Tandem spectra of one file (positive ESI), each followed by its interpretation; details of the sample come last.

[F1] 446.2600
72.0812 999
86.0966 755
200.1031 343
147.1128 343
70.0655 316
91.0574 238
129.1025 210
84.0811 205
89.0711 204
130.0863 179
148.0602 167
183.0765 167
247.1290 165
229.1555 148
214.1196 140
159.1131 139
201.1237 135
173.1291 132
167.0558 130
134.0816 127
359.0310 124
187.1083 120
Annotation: Likely formula C19H35N5O7 ([M+H]+, ion C19H36N5O7+). This scan alone may not settle the call. RT = 95 s.
Annotated peaks: 70.0655 C4H8N+; 72.0812 C4H10N+; 84.0811 C5H10N+; 86.0966 C5H12N+; 89.0711 C3H9N2O+; 129.1025 C6H13N2O+; 130.0863 C6H12NO2+; 134.0816 C5H12NO3+; 147.1128 C6H15N2O2+; 148.0602 C5H10NO4+; 159.1131 C7H15N2O2+; 173.1291 C8H17N2O2+; 183.0765 C8H11N2O3+; 187.1083 C8H15N2O3+; 200.1031 C8H14N3O3+; 201.1237 C9H17N2O3+; 214.1196 C9H16N3O3+; 229.1555 C11H21N2O3+; 247.1290 C10H19N2O5+

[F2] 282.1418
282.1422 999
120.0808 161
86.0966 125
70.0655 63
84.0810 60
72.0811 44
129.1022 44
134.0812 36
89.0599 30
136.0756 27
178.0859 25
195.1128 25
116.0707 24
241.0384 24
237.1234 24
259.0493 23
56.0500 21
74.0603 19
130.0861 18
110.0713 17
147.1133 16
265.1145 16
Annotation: Likely formula C11H21N3O4 ([M+Na]+, ion C11H21N3NaO4+). Likely class: Carboxylic acids and derivatives. This ion alone may not settle the call. RT = 98 s.
Annotated peaks: 56.0500 C3H6N+; 70.0655 C4H8N+; 72.0811 C4H10N+; 74.0603 C3H8NO+; 84.0810 C5H10N+; 86.0966 C5H12N+; 89.0599 C4H9O2+; 110.0713 C5H8N3+; 116.0707 C5H10NO2+; 120.0808 C8H10N+; 129.1022 C6H13N2O+; 130.0861 C6H12NO2+; 134.0812 C5H12NO3+; 136.0756 C8H10NO+; 147.1133 C6H15N2O2+; 178.0859 C10H12NO2+; 195.1128 C10H15N2O2+; 265.1145 C11H18N2NaO4+; 282.1422 precursor

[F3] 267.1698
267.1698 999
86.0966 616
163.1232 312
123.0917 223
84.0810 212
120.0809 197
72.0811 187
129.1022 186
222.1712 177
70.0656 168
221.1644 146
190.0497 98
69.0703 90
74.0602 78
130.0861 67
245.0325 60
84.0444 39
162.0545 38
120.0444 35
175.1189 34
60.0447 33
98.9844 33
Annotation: Ion formula probably C14H23N2O3+. RT = 93 s.
Annotated peaks: 60.0447 C2H6NO+; 69.0703 C5H9+; 70.0656 C4H8N+; 72.0811 C4H10N+; 74.0602 C3H8NO+; 84.0444 C4H6NO+; 84.0810 C5H10N+; 86.0966 C5H12N+; 120.0444 C7H6NO+; 120.0809 C8H10N+; 123.0917 C7H11N2+; 129.1022 C6H13N2O+; 130.0861 C6H12NO2+; 163.1232 C10H15N2+; 221.1644 C13H21N2O+; 267.1698 precursor

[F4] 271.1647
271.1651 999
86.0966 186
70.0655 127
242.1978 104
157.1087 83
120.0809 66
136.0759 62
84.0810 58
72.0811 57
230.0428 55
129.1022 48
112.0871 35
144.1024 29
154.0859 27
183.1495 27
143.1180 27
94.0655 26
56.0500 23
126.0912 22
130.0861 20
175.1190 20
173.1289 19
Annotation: By mass alone: 144.1024 C7H14NO2+, 120.0809 C8H10N+, 94.0655 C6H8N+, 86.0966 C5H12N+, 84.0810 C5H10N+, 72.0811 C4H10N+, 70.0655 C4H8N+, 56.0500 C3H6N+. RT = 93 s

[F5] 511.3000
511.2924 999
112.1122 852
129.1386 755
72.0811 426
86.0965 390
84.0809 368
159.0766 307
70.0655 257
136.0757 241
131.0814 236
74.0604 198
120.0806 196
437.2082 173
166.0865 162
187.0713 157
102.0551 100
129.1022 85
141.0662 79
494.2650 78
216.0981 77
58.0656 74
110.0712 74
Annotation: Formula candidates: C26H43N2O8+, score 0.10. By mass alone: 131.0814 C5H11N2O2+, 129.1386 C7H17N2+, 120.0806 C8H10N+, 112.1122 C7H14N+, 102.0551 C4H8NO2+, 86.0965 C5H12N+, 84.0809 C5H10N+, 74.0604 C3H8NO+, 72.0811 C4H10N+, 70.0655 C4H8N+, 58.0656 C3H8N+. RT = 99 s

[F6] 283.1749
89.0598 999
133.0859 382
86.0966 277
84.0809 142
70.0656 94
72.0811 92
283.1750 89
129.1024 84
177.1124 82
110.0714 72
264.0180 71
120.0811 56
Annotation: By mass alone: 120.0811 C8H10N+, 89.0598 C4H9O2+, 86.0966 C5H12N+, 84.0809 C5H10N+, 72.0811 C4H10N+, 70.0656 C4H8N+. RT = 94 s

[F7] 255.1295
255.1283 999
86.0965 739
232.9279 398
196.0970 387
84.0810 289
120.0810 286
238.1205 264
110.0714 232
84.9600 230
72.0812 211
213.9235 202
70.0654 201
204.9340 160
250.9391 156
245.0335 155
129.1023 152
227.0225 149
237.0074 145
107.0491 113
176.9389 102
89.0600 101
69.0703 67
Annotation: By mass alone: 120.0810 C8H10N+, 86.0965 C5H12N+, 84.0810 C5H10N+, 72.0812 C4H10N+, 70.0654 C4H8N+. RT = 94 s

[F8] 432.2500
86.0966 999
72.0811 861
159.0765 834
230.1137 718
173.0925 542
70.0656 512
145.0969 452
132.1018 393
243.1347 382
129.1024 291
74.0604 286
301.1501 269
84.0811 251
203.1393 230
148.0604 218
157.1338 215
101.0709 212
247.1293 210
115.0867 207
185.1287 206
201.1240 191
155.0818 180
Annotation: Formula candidates: C23H34N3O5+, score 0.14. By mass alone: 145.0969 C6H13N2O2+, 115.0867 C5H11N2O+, 101.0709 C4H9N2O+, 86.0966 C5H12N+, 84.0811 C5H10N+, 74.0604 C3H8NO+, 72.0811 C4H10N+, 70.0656 C4H8N+. RT = 90 s

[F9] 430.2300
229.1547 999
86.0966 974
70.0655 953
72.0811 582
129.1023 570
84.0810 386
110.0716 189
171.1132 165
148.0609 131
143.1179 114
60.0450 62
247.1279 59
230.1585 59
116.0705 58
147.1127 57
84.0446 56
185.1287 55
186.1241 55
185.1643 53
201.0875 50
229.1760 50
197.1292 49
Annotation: By mass alone: 147.1127 C6H15N2O2+, 116.0705 C5H10NO2+, 86.0966 C5H12N+, 84.0810 C5H10N+, 84.0446 C4H6NO+, 72.0811 C4H10N+, 70.0655 C4H8N+, 60.0450 C2H6NO+. RT = 92 s

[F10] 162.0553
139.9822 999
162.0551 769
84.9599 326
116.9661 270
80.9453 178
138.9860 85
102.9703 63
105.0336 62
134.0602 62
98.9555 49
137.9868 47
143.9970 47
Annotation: The ion is C9H8NO2+. May be an in-source fragment. Some main peaks are unassigned, so the spectrum may be mixed. RT = 92 s

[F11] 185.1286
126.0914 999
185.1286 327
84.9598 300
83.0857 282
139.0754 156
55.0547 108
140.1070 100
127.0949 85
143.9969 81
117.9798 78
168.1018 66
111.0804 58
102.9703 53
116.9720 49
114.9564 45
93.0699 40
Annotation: Likely formula C9H16N2O2 ([M+H]+, ion C9H17N2O2+). This scan alone may not settle the call. RT = 98 s.
Annotated peaks: 55.0547 C4H7+; 83.0857 C6H11+; 93.0699 C7H9+; 111.0804 C7H11O+; 126.0914 C7H12NO+; 139.0754 C8H11O2+; 140.1070 C8H14NO+; 168.1018 C9H14NO2+; 185.1286 precursor

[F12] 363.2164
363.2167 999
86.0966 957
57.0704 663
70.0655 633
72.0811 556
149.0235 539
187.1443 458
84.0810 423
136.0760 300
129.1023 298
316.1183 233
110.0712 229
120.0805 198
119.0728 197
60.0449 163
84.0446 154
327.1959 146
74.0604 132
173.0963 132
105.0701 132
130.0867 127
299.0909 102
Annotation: Precursor loses 2 H2O to 327.1959. By mass alone: 130.0867 C6H12NO2+, 120.0805 C8H10N+, 105.0701 C8H9+, 86.0966 C5H12N+, 84.0810 C5H10N+, 84.0446 C4H6NO+, 74.0604 C3H8NO+, 72.0811 C4H10N+, 70.0655 C4H8N+, 60.0449 C2H6NO+, 57.0704 C4H9+. RT = 98 s

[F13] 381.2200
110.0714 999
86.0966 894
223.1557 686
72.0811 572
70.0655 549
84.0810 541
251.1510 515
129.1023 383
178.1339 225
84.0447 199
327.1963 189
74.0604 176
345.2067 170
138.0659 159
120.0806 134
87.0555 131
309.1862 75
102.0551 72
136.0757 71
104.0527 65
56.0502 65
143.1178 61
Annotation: By mass alone: 138.0659 C6H8N3O+, 120.0806 C8H10N+, 102.0551 C4H8NO2+, 87.0555 C3H7N2O+, 86.0966 C5H12N+, 84.0810 C5H10N+, 84.0447 C4H6NO+, 74.0604 C3H8NO+, 72.0811 C4H10N+, 70.0655 C4H8N+, 56.0502 C3H6N+. RT = 93 s

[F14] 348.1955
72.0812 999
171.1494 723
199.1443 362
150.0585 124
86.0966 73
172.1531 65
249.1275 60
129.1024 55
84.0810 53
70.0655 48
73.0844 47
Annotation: [M+H]+ of C15H29N3O4S; a weak lead is Val-Val-Met, CSCCC(NC(=O)C(NC(=O)C(N)C(C)C)C(C)C)C(=O)O or something close to it. RT = 95 s.
Annotated peaks: 70.0655 C4H8N+; 72.0812 C4H10N+; 84.0810 C5H10N+; 86.0966 C5H12N+; 129.1024 C6H13N2O+; 150.0585 C5H12NO2S+; 171.1494 C9H19N2O+; 199.1443 C10H19N2O2+; 249.1275 C10H21N2O3S+
Candidates for C15H29N3O4S [M+H]+, with the chance of each: Val-Val-Met, CSCCC(NC(=O)C(NC(=O)C(N)C(C)C)C(C)C)C(=O)O (0.55); something else (0.45)

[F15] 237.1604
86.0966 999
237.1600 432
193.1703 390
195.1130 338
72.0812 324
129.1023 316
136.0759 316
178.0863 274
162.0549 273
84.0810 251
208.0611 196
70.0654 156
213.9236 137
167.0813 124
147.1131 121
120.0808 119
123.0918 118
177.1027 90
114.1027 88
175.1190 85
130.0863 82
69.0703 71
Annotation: Ion formula probably C13H21N2O2+. This scan alone may not settle the call. RT = 96 s.
Annotated peaks: 69.0703 C5H9+; 70.0654 C4H8N+; 72.0812 C4H10N+; 84.0810 C5H10N+; 86.0966 C5H12N+; 120.0808 C8H10N+; 123.0918 C7H11N2+; 129.1023 C6H13N2O+; 130.0863 C6H12NO2+; 136.0759 C8H10NO+; 147.1131 C6H15N2O2+; 167.0813 C8H11N2O2+; 177.1027 C10H13N2O+; 178.0863 C10H12NO2+; 193.1703 C12H21N2+; 195.1130 C10H15N2O2+; 237.1600 precursor

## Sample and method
Organism: Rattus norvegicus
MS platform: Q Exactive
Preparation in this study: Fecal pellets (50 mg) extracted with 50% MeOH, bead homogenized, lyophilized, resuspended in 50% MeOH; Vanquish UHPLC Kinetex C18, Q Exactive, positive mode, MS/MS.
Material: feces
Project: ONR RatStudy
Keywords: Sleep Deprivation
Accession: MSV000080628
